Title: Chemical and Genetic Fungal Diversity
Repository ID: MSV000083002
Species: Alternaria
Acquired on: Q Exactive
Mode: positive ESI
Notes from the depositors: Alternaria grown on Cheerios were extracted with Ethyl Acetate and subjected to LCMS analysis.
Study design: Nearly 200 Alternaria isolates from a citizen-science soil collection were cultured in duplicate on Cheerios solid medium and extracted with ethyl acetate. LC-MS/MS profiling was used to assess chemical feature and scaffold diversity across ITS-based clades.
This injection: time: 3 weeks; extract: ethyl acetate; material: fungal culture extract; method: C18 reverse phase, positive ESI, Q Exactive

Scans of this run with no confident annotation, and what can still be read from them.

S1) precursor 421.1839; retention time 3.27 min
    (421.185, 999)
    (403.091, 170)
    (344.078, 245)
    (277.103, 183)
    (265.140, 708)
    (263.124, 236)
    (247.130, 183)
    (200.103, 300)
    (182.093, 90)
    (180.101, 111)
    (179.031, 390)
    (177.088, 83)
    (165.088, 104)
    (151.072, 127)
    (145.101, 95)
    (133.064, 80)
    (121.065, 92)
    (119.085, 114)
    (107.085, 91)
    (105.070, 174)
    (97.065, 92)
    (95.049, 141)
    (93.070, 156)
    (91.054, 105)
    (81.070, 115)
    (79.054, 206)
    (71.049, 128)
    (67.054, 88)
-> Tentative composition C22H29O8+. A better scan would help confirm this. Much of the strong signal is not assigned to this ion.

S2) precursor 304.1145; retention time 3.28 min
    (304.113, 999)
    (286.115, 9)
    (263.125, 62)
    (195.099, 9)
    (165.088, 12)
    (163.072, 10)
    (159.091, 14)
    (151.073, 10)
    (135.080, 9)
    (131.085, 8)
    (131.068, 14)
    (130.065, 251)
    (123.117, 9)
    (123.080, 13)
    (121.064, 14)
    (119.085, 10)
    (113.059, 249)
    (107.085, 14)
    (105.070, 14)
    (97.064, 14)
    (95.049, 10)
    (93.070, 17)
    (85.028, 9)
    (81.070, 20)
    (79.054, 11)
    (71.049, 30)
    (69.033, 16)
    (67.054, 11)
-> C14H19NNaO5+; most likely C14H19NO5 as [M+Na]+. No structure assigned. A better scan would help confirm this. (p = 0.88).
Peaks: 67.054: C5H7+; 69.033: C4H5O+; 71.049: C4H7O+; 79.054: C6H7+; 81.070: C6H9+; 93.070: C7H9+; 95.049: C6H7O+; 97.064: C6H9O+; 105.070: C8H9+; 107.085: C8H11+; 113.059: C6H9O2+; 121.064: C8H9O+; 123.080: C8H11O+; 130.065: C9H8N+; 165.088: C8H14NaO2+; 304.113: precursor

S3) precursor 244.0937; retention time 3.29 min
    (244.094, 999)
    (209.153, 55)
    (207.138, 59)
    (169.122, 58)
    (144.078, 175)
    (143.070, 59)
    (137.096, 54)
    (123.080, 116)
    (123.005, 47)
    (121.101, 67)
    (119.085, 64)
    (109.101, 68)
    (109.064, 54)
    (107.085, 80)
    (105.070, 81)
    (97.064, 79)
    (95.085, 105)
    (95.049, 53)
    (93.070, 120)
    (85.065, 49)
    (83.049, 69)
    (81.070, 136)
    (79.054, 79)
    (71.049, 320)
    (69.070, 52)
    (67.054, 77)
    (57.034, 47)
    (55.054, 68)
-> C12H15NNaO3+; most likely C12H15NO3 as [M+Na]+. No structure assigned. This ion alone may not settle the call. (p = 0.88).
Peaks: 55.054: C4H7+; 57.034: C3H5O+; 67.054: C5H7+; 69.070: C5H9+; 71.049: C4H7O+; 79.054: C6H7+; 81.070: C6H9+; 83.049: C5H7O+; 85.065: C5H9O+; 93.070: C7H9+; 95.049: C6H7O+; 95.085: C7H11+; 97.064: C6H9O+; 105.070: C8H9+; 107.085: C8H11+; 109.064: C7H9O+; 109.101: C8H13+; 119.085: C9H11+; 123.005: C4H4NaO3+; 123.080: C8H11O+; 137.096: C9H13O+; 143.070: C7H11O3+; 144.078: C8H11NNa+; 244.094: precursor

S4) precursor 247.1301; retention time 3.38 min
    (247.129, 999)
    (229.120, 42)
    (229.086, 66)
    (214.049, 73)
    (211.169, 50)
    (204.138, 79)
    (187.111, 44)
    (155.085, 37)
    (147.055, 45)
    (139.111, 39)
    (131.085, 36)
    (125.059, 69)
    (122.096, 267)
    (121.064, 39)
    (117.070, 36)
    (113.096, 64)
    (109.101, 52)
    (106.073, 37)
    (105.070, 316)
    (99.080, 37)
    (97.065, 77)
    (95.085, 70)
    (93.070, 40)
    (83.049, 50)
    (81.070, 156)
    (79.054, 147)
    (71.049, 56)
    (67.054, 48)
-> Tentative composition C13H20NaO3+. This ion alone may not settle the call. (p = 0.82).
Peaks: 67.054: C5H7+; 71.049: C4H7O+; 79.054: C6H7+; 81.070: C6H9+; 83.049: C5H7O+; 93.070: C7H9+; 95.085: C7H11+; 97.065: C6H9O+; 99.080: C6H11O+; 105.070: C8H9+; 109.101: C8H13+; 113.096: C7H13O+; 117.070: C9H9+; 121.064: C8H9O+; 125.059: C7H9O2+; 131.085: C10H11+; 139.111: C9H15O+; 155.085: C12H11+ loss of CH9NaO3; 187.111: C13H15O+ loss of H5NaO2; 247.129: precursor

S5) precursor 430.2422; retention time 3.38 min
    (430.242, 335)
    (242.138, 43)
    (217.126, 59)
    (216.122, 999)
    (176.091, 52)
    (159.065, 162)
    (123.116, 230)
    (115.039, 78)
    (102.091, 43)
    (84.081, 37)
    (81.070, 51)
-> [M+H]+ of C21H35NO8, probably COC(=O)CCC(=O)OCCN1C(C)(C)CC(OC(=O)CCC(=O)OC)CC1(C)C. Class: Carboxylic acids and derivatives. (p = 0.78).
Chance of each structure for C21H35NO8 [M+H]+: COC(=O)CCC(=O)OCCN1C(C)(C)CC(OC(=O)CCC(=O)OC)CC1(C)C: 78%; something else: 22%
Peaks: 81.070: C6H9+; 102.091: C5H12NO+; 115.039: C5H7O3+; 123.116: C9H15+; 159.065: C7H11O4+; 176.091: C7H14NO4+; 216.122: C10H18NO4+; 242.138: C12H20NO4+; 430.242: precursor

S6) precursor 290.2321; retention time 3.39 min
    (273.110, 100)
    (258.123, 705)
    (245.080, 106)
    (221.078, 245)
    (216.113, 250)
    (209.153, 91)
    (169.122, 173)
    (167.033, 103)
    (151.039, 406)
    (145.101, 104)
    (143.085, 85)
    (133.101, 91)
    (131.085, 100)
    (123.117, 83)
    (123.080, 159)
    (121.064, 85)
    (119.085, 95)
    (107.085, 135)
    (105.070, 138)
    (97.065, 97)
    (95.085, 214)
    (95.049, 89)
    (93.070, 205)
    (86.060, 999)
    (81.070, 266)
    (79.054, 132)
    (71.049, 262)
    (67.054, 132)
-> Tentative composition C15H32NO4+. This ion alone may not settle the call. (p = 0.70).
Peaks: 67.054: C5H7+; 71.049: C4H7O+; 79.054: C6H7+; 81.070: C6H9+; 93.070: C7H9+; 95.049: C6H7O+; 95.085: C7H11+; 97.065: C6H9O+; 105.070: C8H9+; 107.085: C8H11+; 119.085: C9H11+; 121.064: C8H9O+; 123.080: C8H11O+; 123.117: C9H15+; 131.085: C10H11+; 133.101: C10H13+; 143.085: C11H11+; 145.101: C11H13+; 209.153: C13H21O2+ loss of C2H11NO2

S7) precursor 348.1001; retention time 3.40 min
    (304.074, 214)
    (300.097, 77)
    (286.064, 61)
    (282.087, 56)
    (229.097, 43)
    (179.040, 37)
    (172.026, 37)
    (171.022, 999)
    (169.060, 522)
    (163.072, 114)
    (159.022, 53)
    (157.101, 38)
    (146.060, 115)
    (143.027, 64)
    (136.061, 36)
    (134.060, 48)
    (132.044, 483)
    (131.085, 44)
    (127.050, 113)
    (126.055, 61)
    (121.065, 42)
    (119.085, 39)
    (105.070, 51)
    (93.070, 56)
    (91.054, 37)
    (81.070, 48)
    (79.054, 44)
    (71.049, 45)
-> Tentative composition C16H18N3O4S+. (p = 0.58).
Peaks: 71.049: C4H7O+; 79.054: C6H7+; 81.070: C6H9+; 93.070: C7H9+; 105.070: C8H9+; 121.065: C8H9O+; 126.055: C6H8NO2+; 127.050: C5H7N2O2+; 131.085: C10H11+; 132.044: C8H6NO+; 134.060: C8H8NO+; 143.027: C5H7N2OS+; 146.060: C9H8NO+; 169.060: C7H9N2O3+; 229.097: C13H13N2O2+; 282.087: C15H12N3O3+ loss of CH6OS; 286.064: C14H12N3O2S+ loss of C2H6O2; 300.097: C15H14N3O4+ loss of CH4S; 304.074: C14H14N3O3S+ loss of C2H4O

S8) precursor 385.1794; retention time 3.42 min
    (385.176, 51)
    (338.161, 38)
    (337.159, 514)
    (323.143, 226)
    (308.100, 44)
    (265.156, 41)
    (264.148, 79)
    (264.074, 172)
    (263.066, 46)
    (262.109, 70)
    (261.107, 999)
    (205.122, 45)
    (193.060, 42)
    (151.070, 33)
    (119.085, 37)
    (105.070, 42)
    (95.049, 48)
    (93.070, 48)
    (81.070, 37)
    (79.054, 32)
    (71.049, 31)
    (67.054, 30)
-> Tentative composition C13H26N6NaO6+. (p = 0.67).
Chance of each structure for C13H26N6O6 [M+Na]+: COCN(COC)c1nc(N(CO)CO)nc(N(COC)COC)n1: 32%; COCN(CO)c1nc(N(CO)COC)nc(N(COC)COC)n1: 12%; something else: 56%
Peaks: 93.070: C7H9+; 95.049: C6H7O+; 105.070: C8H9+; 193.060: C9H9N2O3+; 261.107: C10H17N2O6+; 323.143: C11H20N6NaO4+ loss of C2H6O2; 337.159: C12H22N6NaO4+ loss of CH4O2; 385.176: precursor

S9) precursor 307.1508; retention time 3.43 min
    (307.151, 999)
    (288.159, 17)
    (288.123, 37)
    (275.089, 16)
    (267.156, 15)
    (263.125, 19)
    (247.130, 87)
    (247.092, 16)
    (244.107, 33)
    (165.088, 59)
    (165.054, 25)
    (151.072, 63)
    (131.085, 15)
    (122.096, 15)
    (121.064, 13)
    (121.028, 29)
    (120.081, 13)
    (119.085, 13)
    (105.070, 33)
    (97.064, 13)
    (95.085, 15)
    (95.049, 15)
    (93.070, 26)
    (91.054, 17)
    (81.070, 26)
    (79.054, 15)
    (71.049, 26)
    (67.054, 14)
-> Losses from the precursor: C2H4O2 to 247.130. Fragments with one fitting formula: 131.085 C10H11+, 121.064 C8H9O+, 119.085 C9H11+, 105.070 C8H9+, 97.064 C6H9O+, 95.085 C7H11+, 95.049 C6H7O+, 93.070 C7H9+, 91.054 C7H7+, 81.070 C6H9+, 79.054 C6H7+, 71.049 C4H7O+, 67.054 C5H7+.

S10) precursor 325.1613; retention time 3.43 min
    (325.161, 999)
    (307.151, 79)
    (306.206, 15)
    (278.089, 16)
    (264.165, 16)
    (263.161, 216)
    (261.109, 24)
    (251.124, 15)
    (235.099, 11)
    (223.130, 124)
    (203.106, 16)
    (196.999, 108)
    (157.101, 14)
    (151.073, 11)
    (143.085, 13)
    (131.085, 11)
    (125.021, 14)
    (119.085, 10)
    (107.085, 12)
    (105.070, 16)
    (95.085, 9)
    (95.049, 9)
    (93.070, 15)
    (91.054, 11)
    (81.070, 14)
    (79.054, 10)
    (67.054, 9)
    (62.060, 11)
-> C15H26NaO6+; most likely C15H26O6 as [M+Na]+. No structure assigned. (p = 0.73).
Peaks: 67.054: C5H7+; 79.054: C6H7+; 81.070: C6H9+; 91.054: C7H7+; 93.070: C7H9+; 95.085: C7H11+; 105.070: C8H9+; 107.085: C8H11+; 119.085: C9H11+; 125.021: C4H6NaO3+; 131.085: C10H11+; 143.085: C11H11+; 151.073: C7H12NaO2+; 157.101: C12H13+; 203.106: C13H15O2+; 223.130: C11H20NaO3+; 251.124: C12H20NaO4+ loss of C3H6O2; 263.161: C14H24NaO3+ loss of CH2O3; 307.151: C15H24NaO5+ loss of H2O; 325.161: precursor

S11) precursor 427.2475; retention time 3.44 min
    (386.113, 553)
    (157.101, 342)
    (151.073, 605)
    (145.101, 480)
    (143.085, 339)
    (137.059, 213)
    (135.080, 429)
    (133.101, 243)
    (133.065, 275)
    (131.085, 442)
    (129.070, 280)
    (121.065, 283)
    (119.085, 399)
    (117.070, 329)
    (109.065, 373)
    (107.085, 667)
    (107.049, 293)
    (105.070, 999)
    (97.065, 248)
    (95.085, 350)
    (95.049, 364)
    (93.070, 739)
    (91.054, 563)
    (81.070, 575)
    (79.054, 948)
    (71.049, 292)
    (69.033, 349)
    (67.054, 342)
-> C26H35O5+; most likely C26H34O5 as [M+H]+. No structure assigned. (p = 0.76).
Peaks: 67.054: C5H7+; 69.033: C4H5O+; 71.049: C4H7O+; 79.054: C6H7+; 81.070: C6H9+; 91.054: C7H7+; 93.070: C7H9+; 95.049: C6H7O+; 95.085: C7H11+; 97.065: C6H9O+; 105.070: C8H9+; 107.049: C7H7O+; 107.085: C8H11+; 109.065: C7H9O+; 117.070: C9H9+; 119.085: C9H11+; 121.065: C8H9O+; 129.070: C10H9+; 131.085: C10H11+; 133.065: C9H9O+; 133.101: C10H13+; 135.080: C9H11O+; 137.059: C8H9O2+; 143.085: C11H11+; 145.101: C11H13+; 157.101: C12H13+

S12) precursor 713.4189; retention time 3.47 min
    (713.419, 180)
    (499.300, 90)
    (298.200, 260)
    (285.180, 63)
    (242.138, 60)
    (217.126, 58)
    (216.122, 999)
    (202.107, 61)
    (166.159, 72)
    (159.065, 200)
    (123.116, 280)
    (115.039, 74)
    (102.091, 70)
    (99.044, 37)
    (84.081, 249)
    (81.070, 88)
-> Tentative composition C36H61N2O12+. (p = 0.67).
Peaks: 81.070: C6H9+; 84.081: C5H10N+; 102.091: C5H12NO+; 115.039: C5H7O3+; 123.116: C9H15+; 159.065: C7H11O4+; 166.159: C11H20N+; 202.107: C9H16NO4+; 216.122: C10H18NO4+; 242.138: C12H20NO4+; 285.180: C14H25N2O4+; 298.200: C16H28NO4+; 499.300: C25H43N2O8+; 713.419: precursor

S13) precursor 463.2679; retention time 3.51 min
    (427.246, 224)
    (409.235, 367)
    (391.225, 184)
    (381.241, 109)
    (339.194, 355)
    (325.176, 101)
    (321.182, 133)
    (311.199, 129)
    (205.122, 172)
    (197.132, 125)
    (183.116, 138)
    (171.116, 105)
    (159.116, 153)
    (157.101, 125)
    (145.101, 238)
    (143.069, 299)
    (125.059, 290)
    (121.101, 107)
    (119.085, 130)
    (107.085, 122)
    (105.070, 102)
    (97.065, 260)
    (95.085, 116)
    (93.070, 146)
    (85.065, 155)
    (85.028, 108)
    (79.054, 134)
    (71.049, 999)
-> Tentative composition C26H39O7+. (p = 0.80).
Peaks: 71.049: C4H7O+; 79.054: C6H7+; 85.028: C4H5O2+; 85.065: C5H9O+; 93.070: C7H9+; 95.085: C7H11+; 97.065: C6H9O+; 105.070: C8H9+; 107.085: C8H11+; 119.085: C9H11+; 125.059: C7H9O2+; 143.069: C7H11O3+; 145.101: C11H13+; 157.101: C12H13+; 159.116: C12H15+; 171.116: C13H15+; 183.116: C14H15+; 197.132: C15H17+; 205.122: C13H17O2+; 311.199: C21H27O2+; 381.241: C25H33O3+ loss of CH6O4; 391.225: C26H31O3+ loss of H8O4; 409.235: C26H33O4+ loss of 3 H2O; 427.246: C26H35O5+ loss of 2 H2O

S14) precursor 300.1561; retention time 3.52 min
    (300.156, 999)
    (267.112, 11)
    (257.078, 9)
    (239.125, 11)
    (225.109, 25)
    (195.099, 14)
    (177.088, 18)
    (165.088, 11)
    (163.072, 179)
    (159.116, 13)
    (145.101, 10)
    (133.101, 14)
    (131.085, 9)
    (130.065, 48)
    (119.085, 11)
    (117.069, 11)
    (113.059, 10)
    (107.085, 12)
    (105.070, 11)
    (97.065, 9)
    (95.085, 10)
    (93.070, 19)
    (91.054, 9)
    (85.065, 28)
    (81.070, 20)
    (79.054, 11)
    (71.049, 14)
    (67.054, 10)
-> Tentative composition C16H23NNaO3+. (p = 0.87).
Peaks: 67.054: C5H7+; 71.049: C4H7O+; 79.054: C6H7+; 81.070: C6H9+; 85.065: C5H9O+; 91.054: C7H7+; 93.070: C7H9+; 95.085: C7H11+; 97.065: C6H9O+; 105.070: C8H9+; 107.085: C8H11+; 113.059: C6H9O2+; 117.069: C9H9+; 119.085: C9H11+; 130.065: C9H8N+; 131.085: C10H11+; 133.101: C10H13+; 145.101: C11H13+; 159.116: C12H15+; 163.072: C8H12NaO2+; 165.088: C8H14NaO2+; 177.088: C9H14NaO2+; 195.099: C9H16NaO3+; 300.156: precursor

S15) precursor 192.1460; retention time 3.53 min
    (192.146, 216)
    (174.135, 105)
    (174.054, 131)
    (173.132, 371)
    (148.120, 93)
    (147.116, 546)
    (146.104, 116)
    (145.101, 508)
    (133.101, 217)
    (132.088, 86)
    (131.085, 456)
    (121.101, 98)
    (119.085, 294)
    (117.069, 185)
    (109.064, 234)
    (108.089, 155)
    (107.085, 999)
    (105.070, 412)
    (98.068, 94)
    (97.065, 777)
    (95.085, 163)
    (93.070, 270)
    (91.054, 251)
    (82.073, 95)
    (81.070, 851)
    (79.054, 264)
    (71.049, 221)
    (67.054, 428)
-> Composition C13H19O+; not identified further. The selected precursor is its M+1 isotope peak. (p = 0.98)
